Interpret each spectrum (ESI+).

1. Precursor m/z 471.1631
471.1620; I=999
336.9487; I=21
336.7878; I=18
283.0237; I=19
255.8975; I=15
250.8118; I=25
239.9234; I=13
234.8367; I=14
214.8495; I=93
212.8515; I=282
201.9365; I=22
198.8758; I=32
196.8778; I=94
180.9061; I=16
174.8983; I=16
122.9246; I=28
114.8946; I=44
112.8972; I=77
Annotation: Tentative composition C20H32KO10+. This ion alone may not settle the call. tR 0.3 min.

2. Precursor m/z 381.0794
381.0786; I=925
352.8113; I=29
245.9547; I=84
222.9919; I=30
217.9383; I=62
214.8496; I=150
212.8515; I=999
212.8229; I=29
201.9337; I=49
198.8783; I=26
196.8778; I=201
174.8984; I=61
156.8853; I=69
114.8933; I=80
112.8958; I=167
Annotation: Reads as inorganic or metal-containing ion. Confidence 0.80. tR 0.3 min.

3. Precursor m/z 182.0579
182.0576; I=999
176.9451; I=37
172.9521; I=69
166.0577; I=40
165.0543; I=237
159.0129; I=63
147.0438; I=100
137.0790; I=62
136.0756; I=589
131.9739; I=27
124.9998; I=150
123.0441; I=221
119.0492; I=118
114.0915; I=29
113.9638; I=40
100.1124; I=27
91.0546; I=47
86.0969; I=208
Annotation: Tentative composition C10H9NNaO+. This ion alone may not settle the call. tR 0.3 min.

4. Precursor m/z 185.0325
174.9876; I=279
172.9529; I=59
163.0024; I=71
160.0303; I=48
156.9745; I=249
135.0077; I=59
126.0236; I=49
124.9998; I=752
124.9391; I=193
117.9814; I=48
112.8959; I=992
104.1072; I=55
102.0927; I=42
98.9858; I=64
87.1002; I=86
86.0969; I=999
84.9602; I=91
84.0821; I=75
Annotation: No formula scored well. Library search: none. tR 0.3 min.

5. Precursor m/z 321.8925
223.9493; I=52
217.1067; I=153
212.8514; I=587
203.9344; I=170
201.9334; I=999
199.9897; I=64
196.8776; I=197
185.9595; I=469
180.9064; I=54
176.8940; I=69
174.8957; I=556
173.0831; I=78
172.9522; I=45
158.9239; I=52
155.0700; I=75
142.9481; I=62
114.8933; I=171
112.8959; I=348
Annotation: Reads as inorganic or metal-containing ion. Confidence 0.80. tR 0.3 min.

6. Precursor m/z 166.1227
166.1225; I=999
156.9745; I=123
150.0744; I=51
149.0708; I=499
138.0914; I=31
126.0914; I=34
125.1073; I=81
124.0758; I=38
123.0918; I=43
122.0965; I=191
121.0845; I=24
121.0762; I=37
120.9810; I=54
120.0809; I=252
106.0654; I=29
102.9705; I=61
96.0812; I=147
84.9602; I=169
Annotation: The ion is C10H16NO+. tR 0.3 min.

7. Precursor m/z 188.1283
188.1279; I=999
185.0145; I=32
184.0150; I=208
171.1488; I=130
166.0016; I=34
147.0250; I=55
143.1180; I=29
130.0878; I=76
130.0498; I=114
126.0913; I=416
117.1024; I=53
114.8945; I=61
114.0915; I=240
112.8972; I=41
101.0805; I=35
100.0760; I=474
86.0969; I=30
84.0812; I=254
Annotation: C9H18NO3+; most likely C9H17NO3 as [M+H]+. No structure assigned. Confidence 0.75. tR 0.4 min.
Assigned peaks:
  m/z 188.1279 precursor
  m/z 130.0878 C6H12NO2+ (loss of C3H6O)
  m/z 130.0498 C5H8NO3+ (loss of C4H10)
  m/z 126.0913 C7H12NO+ (loss of C2H6O2)
  m/z 114.0915 C6H12NO+ (loss of C3H6O2)
  m/z 100.0760 C5H10NO+ (loss of C4H8O2)
  m/z 86.0969 C5H12N+
  m/z 84.0812 C5H10N+

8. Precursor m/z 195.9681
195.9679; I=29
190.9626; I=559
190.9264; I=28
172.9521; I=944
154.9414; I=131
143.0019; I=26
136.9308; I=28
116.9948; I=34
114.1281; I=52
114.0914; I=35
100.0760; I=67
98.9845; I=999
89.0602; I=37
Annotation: Reads as inorganic or metal-containing ion. Confidence 0.80. tR 0.4 min.

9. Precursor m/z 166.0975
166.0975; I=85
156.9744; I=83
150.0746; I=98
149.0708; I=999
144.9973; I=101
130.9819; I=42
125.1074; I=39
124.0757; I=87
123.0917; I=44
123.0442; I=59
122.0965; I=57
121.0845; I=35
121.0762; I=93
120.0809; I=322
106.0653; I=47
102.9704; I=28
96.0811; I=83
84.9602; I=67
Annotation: C8H12N3O+; most likely C8H11N3O as [M+H]+. No structure assigned. Confidence 0.82. tR 0.4 min.
Assigned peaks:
  m/z 166.0975 precursor
  m/z 149.0708 C8H9N2O+ (loss of NH3)
  m/z 124.0757 C7H10NO+ (loss of CH2N2)
  m/z 123.0917 C7H11N2+ (loss of HNCO)
  m/z 121.0762 C7H9N2+ (loss of CH3NO)
  m/z 106.0653 C7H8N+ (loss of CH4N2O)
  m/z 96.0811 C6H10N+ (loss of C2H2N2O)
Possible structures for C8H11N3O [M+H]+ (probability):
  0.25 (3-amino-4-methylphenyl)urea, Cc1ccc(NC(N)=O)cc1N
  0.11 (5-amino-2-methylphenyl)urea, Cc1ccc(N)cc1NC(N)=O
  0.03 (3-amino-2-methylphenyl)urea, Cc1c(N)cccc1NC(N)=O
  0.61 not listed

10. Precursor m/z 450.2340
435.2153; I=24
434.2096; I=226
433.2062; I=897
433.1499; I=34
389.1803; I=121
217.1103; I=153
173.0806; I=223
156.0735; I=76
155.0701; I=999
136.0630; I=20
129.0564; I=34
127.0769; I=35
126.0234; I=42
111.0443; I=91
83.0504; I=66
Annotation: Likely 1,4,7,14,17,20-hexaoxacyclohexacosane-8,13,21,26-tetrone, O=C1CCCCC(=O)OCCOCCOC(=O)CCCCC(=O)OCCOCCO1 (C20H32O10, [M+NH4]+). Confidence 0.74. tR 0.4 min.
Assigned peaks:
  m/z 433.2062 C20H33O10+ (loss of NH3)
  m/z 389.1803 C18H29O9+ (loss of C2H7NO)
  m/z 173.0806 C8H13O4+
  m/z 111.0443 C6H7O2+
  m/z 83.0504 C5H7O+
Possible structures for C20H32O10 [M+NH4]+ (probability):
  0.74 1,4,7,14,17,20-hexaoxacyclohexacosane-8,13,21,26-tetrone, O=C1CCCCC(=O)OCCOCCOC(=O)CCCCC(=O)OCCOCCO1
  0.26 not listed

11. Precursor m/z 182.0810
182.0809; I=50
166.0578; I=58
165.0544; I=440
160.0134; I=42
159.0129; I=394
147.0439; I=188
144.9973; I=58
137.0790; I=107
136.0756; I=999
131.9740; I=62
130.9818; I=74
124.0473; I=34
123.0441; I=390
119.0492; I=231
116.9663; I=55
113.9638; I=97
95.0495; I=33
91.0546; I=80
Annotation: Likely Tyrosine, NC(Cc1ccc(O)cc1)C(=O)O (C9H11NO3, [M+H]+). Confidence 0.86. tR 0.4 min.
Assigned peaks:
  m/z 182.0809 precursor
  m/z 165.0544 C9H9O3+ (loss of NH3)
  m/z 147.0439 C9H7O2+ (loss of H2O + NH3)
  m/z 136.0756 C8H10NO+ tyrosine immonium
  m/z 123.0441 C7H7O2+ (loss of C2H5NO)
  m/z 119.0492 C8H7O+ (loss of CH5NO2)
  m/z 91.0546 C7H7+ benzyl/tropylium
Possible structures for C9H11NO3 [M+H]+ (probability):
  0.86 Tyrosine, NC(Cc1ccc(O)cc1)C(=O)O
  0.14 not listed

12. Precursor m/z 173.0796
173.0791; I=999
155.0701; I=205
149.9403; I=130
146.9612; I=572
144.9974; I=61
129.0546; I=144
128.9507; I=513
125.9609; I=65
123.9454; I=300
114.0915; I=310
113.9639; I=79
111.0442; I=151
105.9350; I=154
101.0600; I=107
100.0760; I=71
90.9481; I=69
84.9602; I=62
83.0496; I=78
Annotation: Tentative composition C8H13O4+. This scan alone may not settle the call. Some main peaks are unassigned, so the spectrum may be mixed. tR 0.4 min.

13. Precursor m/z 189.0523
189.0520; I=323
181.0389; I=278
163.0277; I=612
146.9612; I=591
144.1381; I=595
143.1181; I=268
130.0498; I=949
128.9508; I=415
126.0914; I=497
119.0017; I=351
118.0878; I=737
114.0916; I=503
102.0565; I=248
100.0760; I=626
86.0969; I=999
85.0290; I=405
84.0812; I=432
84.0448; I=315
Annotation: Low-mass fragments fit 102.0565 C4H8NO2+, 84.0812 C5H10N+. Possible markers: 84.0812 (lysine or pipecolate immonium). No formula scored well. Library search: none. tR 0.5 min.

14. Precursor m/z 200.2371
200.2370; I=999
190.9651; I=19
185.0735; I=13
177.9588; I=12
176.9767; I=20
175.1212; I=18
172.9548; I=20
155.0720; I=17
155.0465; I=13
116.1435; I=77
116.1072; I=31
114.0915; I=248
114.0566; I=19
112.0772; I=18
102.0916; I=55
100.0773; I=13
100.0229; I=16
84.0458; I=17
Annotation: Tentative composition C13H30N+. tR 0.5 min.

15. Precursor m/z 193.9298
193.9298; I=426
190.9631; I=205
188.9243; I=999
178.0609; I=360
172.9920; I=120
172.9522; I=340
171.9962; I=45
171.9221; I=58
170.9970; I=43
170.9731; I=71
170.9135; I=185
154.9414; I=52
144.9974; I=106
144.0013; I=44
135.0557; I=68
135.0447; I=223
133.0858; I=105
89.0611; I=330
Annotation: Reads as iron adduct ion (FeC3H5NO3Cl+). Confidence 0.96. tR 0.5 min.

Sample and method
Sample origin: Homo sapiens
Acquired on: Q Exactive
Preparation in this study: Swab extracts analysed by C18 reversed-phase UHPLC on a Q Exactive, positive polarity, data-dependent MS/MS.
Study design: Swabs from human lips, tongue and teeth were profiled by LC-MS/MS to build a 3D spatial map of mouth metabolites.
Method: C18 RP-UHPLC, Q Exactive, positive mode
Material: mouth swab
Study: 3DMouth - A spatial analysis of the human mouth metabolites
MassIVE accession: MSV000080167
